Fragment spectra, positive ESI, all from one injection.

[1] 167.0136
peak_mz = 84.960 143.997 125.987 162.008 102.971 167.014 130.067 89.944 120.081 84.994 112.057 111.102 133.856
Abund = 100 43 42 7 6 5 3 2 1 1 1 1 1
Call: Reads as inorganic or metal-containing ion. Retention 14.6 min.

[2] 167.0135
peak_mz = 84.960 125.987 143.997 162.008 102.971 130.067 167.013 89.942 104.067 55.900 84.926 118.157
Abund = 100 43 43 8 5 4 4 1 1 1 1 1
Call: Reads as inorganic or metal-containing ion. Retention 14.7 min.

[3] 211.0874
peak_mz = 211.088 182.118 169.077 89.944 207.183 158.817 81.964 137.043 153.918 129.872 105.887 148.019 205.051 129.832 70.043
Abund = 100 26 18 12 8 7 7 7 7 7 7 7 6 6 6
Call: Ion formula C13H11N2O+; adduct and structure open. A better scan would help confirm this. Retention 14.9 min.

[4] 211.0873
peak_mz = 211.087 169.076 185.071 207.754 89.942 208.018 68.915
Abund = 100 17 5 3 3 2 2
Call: Tentatively 1-acetyl beta carboline, CC(=O)c1nccc2c1[nH]c1ccccc12 (C13H10N2O, [M+H]+). Retention 14.9 min.
Ranked candidates for C13H10N2O [M+H]+: 1-acetyl beta carboline, CC(=O)c1nccc2c1[nH]c1ccccc12: 60%; 1-(1H-perimidin-2-yl)ethanone, CC(=O)C1=Nc2cccc3cccc(c23)N1: 10%; 1-(9H-pyrido[3,4-b]indol-4-yl)ethanone, CC(=O)c1cncc2[nH]c3ccccc3c12: 4%; 1-(9H-pyrido[3,4-b]indol-3-yl)ethanone, CC(=O)c1cc2c(cn1)[nH]c1ccccc12: 3%; something else: 23%
Assigned peaks: 169.076 C11H9N2+; 185.071 C11H9N2O+; 211.087 C13H11N2O+ (precursor)

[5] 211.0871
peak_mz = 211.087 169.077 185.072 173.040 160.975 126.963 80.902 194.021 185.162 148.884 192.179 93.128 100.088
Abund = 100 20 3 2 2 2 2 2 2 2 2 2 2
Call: Ion C13H11N2O+, likely [M+H]+ of C13H10N2O; structure open. Retention 15.0 min.
Ranked candidates for C13H10N2O [M+H]+: 1-acetyl beta carboline, CC(=O)c1nccc2c1[nH]c1ccccc12: 14%; 1-(9H-pyrido[3,4-b]indol-3-yl)ethanone, CC(=O)c1cc2c(cn1)[nH]c1ccccc12: 5%; something else: 81%
Assigned peaks: 169.077 C11H9N2+; 185.072 C11H9N2O+; 211.087 C13H11N2O+ (precursor)

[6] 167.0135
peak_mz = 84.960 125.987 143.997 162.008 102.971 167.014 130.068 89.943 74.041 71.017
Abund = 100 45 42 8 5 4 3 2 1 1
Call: Reads as inorganic or metal-containing ion. Retention 15.2 min.

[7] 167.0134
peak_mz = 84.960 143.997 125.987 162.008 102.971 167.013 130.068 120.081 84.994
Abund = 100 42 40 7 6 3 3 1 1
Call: Reads as inorganic or metal-containing ion. Retention 15.3 min.

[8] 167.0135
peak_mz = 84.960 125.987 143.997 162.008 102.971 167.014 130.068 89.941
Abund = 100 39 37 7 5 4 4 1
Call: Reads as inorganic or metal-containing ion. Retention 15.4 min.

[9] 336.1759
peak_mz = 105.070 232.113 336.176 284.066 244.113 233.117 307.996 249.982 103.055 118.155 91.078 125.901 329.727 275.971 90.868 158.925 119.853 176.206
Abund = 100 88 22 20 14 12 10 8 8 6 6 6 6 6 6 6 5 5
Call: Candidate ion formulas, none certain: C25H22N+, score 0.25. Low-mass fragments fit 105.070 C8H9+, 103.055 C8H7+. Retention 15.9 min.

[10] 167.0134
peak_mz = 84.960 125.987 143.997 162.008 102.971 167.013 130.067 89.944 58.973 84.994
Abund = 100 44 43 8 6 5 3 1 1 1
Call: Reads as inorganic or metal-containing ion. Retention 16.1 min.

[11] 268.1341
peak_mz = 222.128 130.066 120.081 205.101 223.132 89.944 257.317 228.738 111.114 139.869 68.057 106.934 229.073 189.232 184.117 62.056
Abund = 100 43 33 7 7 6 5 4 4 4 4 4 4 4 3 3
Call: Ion C17H18NO2+, likely [M+H]+ of C17H17NO2; structure open. Retention 16.1 min.
Ranked candidates for C17H17NO2 [M+H]+: 2-(1,3-dihydroisoindol-2-yl)-3-phenylpropanoic acid, O=C(O)C(Cc1ccccc1)N1Cc2ccccc2C1: 17%; 1-benzyl-1,2,3,4-tetrahydroisoquinoline-3-carboxylic acid, O=C(O)C1Cc2ccccc2C(Cc2ccccc2)N1: 6%; O=C(O)C(Cc1ccccc1)NC=Cc1ccccc1 (in silico): 3%; something else: 74%
Assigned peaks: 120.081 C8H10N+; 130.066 C9H8N+; 205.101 C16H13+; 222.128 C16H16N+

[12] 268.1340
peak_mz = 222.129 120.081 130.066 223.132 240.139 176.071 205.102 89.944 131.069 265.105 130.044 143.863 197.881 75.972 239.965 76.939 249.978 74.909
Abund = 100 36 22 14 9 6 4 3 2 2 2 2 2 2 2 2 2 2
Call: Ion C17H18NO2+, likely [M+H]+ of C17H17NO2; structure open. Retention 16.2 min.
Ranked candidates for C17H17NO2 [M+H]+: 2-(1,3-dihydroisoindol-2-yl)-3-phenylpropanoic acid, O=C(O)C(Cc1ccccc1)N1Cc2ccccc2C1: 17%; 1-benzyl-1,2,3,4-tetrahydroisoquinoline-3-carboxylic acid, O=C(O)C1Cc2ccccc2C(Cc2ccccc2)N1: 6%; O=C(O)C(Cc1ccccc1)NC=Cc1ccccc1 (in silico): 3%; something else: 74%
Assigned peaks: 120.081 C8H10N+; 130.066 C9H8N+; 176.071 C10H10NO2+; 205.102 C16H13+; 222.129 C16H16N+; 240.139 C16H18NO+

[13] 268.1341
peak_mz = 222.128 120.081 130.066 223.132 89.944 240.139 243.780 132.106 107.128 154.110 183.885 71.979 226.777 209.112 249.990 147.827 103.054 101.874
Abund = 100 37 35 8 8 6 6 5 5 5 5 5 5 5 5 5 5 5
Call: Ion formula C17H18NO2+; adduct and structure open. A better scan would help confirm this. Retention 16.3 min.
Assigned peaks: 103.054 C8H7+; 120.081 C8H10N+; 130.066 C9H8N+; 222.128 C16H16N+; 240.139 C16H18NO+

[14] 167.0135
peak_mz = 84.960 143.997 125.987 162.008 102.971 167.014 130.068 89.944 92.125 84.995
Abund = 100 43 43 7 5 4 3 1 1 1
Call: Reads as inorganic or metal-containing ion. Retention 16.3 min.

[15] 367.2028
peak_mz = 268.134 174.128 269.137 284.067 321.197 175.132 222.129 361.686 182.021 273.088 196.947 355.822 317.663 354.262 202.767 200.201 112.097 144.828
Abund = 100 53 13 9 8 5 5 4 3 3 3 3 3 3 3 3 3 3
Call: Candidate ion formulas, none certain: C22H27N2O3+, score 0.84. If right, neutral C22H26N2O3, [M+H]+. Under C22H27N2O3+: main product ions: 321.197 C21H25N2O+, 268.134 C17H18NO2+, 222.129 C16H16N+, 174.128 C12H16N+. Retention 16.3 min.

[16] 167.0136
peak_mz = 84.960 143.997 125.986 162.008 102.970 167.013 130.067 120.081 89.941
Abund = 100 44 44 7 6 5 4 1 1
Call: Reads as inorganic or metal-containing ion. Retention 16.5 min.

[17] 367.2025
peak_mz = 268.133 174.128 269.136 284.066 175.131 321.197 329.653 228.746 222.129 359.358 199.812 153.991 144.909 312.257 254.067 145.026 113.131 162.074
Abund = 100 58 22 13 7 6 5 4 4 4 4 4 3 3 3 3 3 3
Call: Candidate ion formulas, none certain: C22H27N2O3+, score 0.66. If right, neutral C22H26N2O3, [M+H]+. Under C22H27N2O3+: peaks explained: 321.197 C21H25N2O+, 268.133 C17H18NO2+, 174.128 C12H16N+. Retention 16.7 min.

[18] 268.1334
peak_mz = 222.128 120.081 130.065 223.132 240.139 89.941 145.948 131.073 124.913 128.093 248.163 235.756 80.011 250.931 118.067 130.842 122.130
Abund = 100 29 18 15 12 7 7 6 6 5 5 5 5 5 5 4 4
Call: Ion formula probably C17H18NO2+. A better scan would help confirm this. Retention 16.7 min.
Assigned peaks: 120.081 C8H10N+; 130.065 C9H8N+; 222.128 C16H16N+; 240.139 C16H18NO+

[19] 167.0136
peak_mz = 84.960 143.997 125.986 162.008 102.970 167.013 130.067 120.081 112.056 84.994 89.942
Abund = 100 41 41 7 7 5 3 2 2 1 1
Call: Reads as inorganic or metal-containing ion. Retention 16.8 min.

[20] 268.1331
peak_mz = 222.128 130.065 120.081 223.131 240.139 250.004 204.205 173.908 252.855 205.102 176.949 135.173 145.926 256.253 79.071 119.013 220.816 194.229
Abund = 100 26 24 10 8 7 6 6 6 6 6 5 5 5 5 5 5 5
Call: Ion C17H18NO2+, likely [M+H]+ of C17H17NO2; structure open. A better scan would help confirm this. Retention 16.8 min.
Assigned peaks: 120.081 C8H10N+; 130.065 C9H8N+; 205.102 C16H13+; 222.128 C16H16N+; 240.139 C16H18NO+

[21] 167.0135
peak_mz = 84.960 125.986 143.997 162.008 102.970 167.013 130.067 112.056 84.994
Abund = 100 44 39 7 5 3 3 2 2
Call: Reads as inorganic or metal-containing ion. Retention 16.8 min.

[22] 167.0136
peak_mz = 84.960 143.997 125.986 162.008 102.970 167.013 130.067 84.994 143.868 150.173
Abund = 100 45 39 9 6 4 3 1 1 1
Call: Reads as inorganic or metal-containing ion. Retention 16.9 min.

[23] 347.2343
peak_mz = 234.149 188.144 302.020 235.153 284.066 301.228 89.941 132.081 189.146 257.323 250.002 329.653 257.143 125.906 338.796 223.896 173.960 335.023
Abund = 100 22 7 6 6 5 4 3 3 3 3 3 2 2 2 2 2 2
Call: Candidate ion formulas, none certain: C20H31N2O3+, score 0.63. If right, neutral C20H30N2O3, [M+H]+. Under C20H31N2O3+: peaks explained: 301.228 C19H29N2O+, 234.149 C14H20NO2+, 188.144 C13H18N+. Retention 17.0 min.

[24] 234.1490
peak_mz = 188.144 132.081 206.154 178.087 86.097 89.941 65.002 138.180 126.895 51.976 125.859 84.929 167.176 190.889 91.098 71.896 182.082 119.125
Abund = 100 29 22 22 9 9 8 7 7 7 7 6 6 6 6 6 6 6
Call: Ion formula C14H20NO2+; adduct and structure open. A better scan would help confirm this. Retention 17.1 min.
Assigned peaks: 65.002 C4HO+; 86.097 C5H12N+; 132.081 C9H10N+; 178.087 C10H12NO2+; 188.144 C13H18N+; 206.154 C13H20NO+

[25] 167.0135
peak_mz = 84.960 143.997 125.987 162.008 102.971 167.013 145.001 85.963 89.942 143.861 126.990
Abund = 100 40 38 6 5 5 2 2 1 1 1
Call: Reads as inorganic or metal-containing ion. Retention 17.3 min.

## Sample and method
Source given for the study: Actinobacteria
Dataset: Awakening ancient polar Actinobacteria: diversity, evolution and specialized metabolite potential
